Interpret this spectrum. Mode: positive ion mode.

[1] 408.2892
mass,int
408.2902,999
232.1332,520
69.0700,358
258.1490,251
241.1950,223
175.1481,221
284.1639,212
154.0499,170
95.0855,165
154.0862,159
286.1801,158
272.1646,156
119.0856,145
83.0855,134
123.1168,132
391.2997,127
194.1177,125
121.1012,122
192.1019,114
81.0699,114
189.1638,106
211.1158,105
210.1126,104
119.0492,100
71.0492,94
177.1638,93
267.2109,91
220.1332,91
Tentative formulas, best first: C27H38NO2+ (score 0.68, explains 91%). Assuming C27H38NO2+: main product ions: 286.1801 C18H24NO2+, 284.1639 C18H22NO2+, 272.1646 C17H22NO2+, 267.2109 C20H27+, 258.1490 C16H20NO2+, 241.1950 C18H25+, 232.1332 C14H18NO2+, 220.1332 C13H18NO2+, 194.1177 C11H16NO2+, 192.1019 C11H14NO2+, 189.1638 C14H21+, 177.1638 C13H21+, 175.1481 C13H19+, 154.0862 C8H12NO2+, 123.1168 C9H15+, 121.1012 C9H13+, 119.0856 C9H11+, 119.0492 C8H7O+, 95.0855 C7H11+, 83.0855 C6H11+, 81.0699 C6H9+, 71.0492 C4H7O+, 69.0700 C5H9+. Elutes at 8.4 min.

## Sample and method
Species: Alternaria
Acquired on: Q Exactive
Study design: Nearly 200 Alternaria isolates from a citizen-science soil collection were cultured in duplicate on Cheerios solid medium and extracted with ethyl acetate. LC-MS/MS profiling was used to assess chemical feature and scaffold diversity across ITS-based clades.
Extract: ethyl acetate
Material: fungal culture extract
Time: 3 weeks
Method: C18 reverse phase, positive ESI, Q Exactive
Title: Chemical and Genetic Fungal Diversity
